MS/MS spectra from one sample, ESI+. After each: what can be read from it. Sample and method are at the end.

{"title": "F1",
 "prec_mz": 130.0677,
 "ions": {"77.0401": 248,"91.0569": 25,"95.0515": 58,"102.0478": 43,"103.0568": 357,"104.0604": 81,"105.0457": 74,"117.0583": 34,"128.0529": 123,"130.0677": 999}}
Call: Precursor loses HCN to 103.0568. Formula: undetermined. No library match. Retention time: 219 s.

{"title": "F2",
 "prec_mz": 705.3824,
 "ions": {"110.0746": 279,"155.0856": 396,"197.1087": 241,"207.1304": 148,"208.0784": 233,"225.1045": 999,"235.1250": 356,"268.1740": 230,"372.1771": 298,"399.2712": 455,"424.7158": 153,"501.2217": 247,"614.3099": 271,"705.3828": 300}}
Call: Small ions: 155.0856 C12H11+. Formula: undetermined. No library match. Retention time: 243 s.

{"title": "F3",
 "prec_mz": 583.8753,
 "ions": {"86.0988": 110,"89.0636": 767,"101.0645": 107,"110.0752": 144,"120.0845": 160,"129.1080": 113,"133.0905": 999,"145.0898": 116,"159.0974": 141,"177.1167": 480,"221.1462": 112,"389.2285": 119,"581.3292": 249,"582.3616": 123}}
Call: Formula: undetermined. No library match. Retention time: 249 s.

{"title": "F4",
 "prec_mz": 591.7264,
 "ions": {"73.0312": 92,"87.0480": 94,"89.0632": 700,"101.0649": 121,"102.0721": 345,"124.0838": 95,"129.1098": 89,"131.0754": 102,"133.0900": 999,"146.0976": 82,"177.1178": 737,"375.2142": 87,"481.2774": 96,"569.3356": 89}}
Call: Small ions: 146.0976 C10H12N+. Formula: undetermined. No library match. Retention time: 271 s.

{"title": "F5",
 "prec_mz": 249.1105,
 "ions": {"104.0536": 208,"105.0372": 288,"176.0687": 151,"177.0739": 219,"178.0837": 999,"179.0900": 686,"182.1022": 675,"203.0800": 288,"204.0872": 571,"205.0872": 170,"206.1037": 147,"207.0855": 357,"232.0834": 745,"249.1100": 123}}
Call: Precursor loses NH3 to 232.0834, HNCO to 206.1037. Formula: undetermined. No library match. Retention time: 286 s.

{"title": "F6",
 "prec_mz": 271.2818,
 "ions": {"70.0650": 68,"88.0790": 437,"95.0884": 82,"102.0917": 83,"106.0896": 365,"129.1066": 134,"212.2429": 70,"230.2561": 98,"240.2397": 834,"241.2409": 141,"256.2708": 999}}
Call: Precursor loses CH5N to 240.2397. Small ions: 70.0650 C4H8N+. Formula: undetermined. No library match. Retention time: 319 s.

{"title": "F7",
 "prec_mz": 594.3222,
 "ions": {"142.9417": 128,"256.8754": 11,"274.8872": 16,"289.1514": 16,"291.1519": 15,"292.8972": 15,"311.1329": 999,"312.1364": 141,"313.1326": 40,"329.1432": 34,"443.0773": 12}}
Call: Tentative composition C24H49N3NaO12+. This ion alone may not settle the call. Confidence 0.67. Retention time: 362 s.

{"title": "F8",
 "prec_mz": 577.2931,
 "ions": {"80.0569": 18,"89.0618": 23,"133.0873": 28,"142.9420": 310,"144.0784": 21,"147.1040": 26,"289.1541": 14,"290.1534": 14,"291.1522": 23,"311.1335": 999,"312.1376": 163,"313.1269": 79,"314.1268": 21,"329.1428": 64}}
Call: Tentative formulas, best first: C28H46N2NaO7S+ (score 0.37, explains 83%). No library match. Retention time: 363 s.

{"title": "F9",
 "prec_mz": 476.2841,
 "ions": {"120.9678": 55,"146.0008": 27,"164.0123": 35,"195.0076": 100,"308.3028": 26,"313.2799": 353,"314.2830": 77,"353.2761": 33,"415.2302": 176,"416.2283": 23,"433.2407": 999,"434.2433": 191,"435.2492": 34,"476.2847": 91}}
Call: Tentative formulas, best first: C27H42NO4S+ (score 0.41, explains 70%). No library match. Retention time: 393 s.

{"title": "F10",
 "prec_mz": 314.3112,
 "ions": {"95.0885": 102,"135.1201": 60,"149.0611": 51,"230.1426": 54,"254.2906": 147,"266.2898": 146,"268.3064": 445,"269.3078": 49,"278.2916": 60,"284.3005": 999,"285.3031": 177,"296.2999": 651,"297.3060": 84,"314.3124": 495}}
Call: Precursor loses H2O to 296.2999, CH2O to 284.3005, CH2O2 to 268.3064, C2H4O2 to 254.2906. Formula: undetermined. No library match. Retention time: 398 s.

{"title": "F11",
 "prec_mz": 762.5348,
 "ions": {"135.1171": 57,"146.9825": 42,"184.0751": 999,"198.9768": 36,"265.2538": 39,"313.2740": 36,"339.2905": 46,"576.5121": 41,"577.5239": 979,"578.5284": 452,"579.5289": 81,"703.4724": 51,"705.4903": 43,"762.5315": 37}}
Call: Ion formula C40H77NO10P+; adduct and structure open. Class: Glycerophospholipids. Confidence 1.00. Retention time: 501 s.
Peak assignments: m/z 135.1171 C10H15+; m/z 339.2905 C21H39O3+; m/z 576.5121 C33H71NO4P+; m/z 577.5239 C37H69O4+; m/z 762.5315 precursor

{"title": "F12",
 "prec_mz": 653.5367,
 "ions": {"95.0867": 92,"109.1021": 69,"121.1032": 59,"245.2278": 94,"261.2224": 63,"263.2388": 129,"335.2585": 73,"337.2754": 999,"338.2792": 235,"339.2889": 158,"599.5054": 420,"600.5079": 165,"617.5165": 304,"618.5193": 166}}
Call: Tentative composition C39H73O7+. Retention time: 547 s.
Peak assignments: m/z 95.0867 C7H11+; m/z 109.1021 C8H13+; m/z 245.2278 C18H29+; m/z 261.2224 C18H29O+; m/z 263.2388 C18H31O+; m/z 335.2585 C21H35O3+; m/z 337.2754 C21H37O3+; m/z 599.5054 C39H67O4+ (3 H2O lost); m/z 617.5165 C39H69O5+ (2 H2O lost)

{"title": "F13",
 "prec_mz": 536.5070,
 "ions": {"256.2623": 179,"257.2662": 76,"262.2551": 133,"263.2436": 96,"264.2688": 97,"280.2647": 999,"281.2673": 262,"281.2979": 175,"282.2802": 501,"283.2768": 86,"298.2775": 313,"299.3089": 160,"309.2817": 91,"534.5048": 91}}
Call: A weak lead: Cer 34:2;O2, C34H65NO3, [M+H]+. A better scan would help confirm this. Confidence 0.54. Retention time: 584 s.
Peak assignments: m/z 262.2551 C18H32N+; m/z 264.2688 C18H34N+; m/z 280.2647 C18H34NO+; m/z 282.2802 C18H36NO+

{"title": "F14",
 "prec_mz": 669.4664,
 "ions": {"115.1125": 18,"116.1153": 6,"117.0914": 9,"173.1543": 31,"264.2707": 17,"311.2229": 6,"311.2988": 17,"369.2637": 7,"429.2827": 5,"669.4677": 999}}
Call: Small ions: 173.1543 C10H21O2+, 117.0914 C6H13O2+, 115.1125 C7H15O+. Formula: undetermined. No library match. Retention time: 588 s.

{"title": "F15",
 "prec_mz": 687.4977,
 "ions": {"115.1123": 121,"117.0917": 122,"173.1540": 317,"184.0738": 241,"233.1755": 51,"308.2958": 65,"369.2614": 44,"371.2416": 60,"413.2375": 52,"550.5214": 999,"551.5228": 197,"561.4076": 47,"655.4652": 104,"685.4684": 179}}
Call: Small ions: 117.0917 C6H13O2+, 115.1123 C7H15O+. Tentative formulas, best first: C37H71N2O7S+ (score 0.09, explains 84%). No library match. Retention time: 597 s.

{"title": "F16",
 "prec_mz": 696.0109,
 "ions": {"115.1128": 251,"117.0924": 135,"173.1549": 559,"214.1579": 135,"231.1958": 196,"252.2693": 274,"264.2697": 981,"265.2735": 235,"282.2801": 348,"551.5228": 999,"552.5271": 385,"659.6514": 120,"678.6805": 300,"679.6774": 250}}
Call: Small ions: 173.1549 C10H21O2+, 115.1128 C7H15O+. Formula: undetermined. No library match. Retention time: 598 s.

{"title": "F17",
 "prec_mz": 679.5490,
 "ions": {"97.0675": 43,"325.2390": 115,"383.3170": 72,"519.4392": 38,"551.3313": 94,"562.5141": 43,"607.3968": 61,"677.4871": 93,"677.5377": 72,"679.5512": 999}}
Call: Tentative composition C41H75O7+. This ion alone may not settle the call. Retention time: 657 s.

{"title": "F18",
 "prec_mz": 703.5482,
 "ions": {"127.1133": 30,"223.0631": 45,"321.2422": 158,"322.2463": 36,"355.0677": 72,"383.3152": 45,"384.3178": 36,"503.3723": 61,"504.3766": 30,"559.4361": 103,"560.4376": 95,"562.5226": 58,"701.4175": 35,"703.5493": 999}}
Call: Formula: undetermined. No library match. Retention time: 659 s.

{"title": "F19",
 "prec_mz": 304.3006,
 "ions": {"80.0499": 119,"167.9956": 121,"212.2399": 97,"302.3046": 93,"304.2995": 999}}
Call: Ion formula C21H38N+; adduct and structure open. Retention time: 727 s.

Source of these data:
Source: Homo sapiens
Instrument: maXis
Study design: Saliva from ten healthy volunteers was collected at nine time points over a day, with some time points taken before and after tooth brushing. The study profiles saliva metabolite variation over time and with brushing.
Sample: treatment: before tooth brushing; time: time point 1; extract: methanol; material: saliva
Data set: SEED - Saliva Metabolomics
Tags: SEED, Saliva
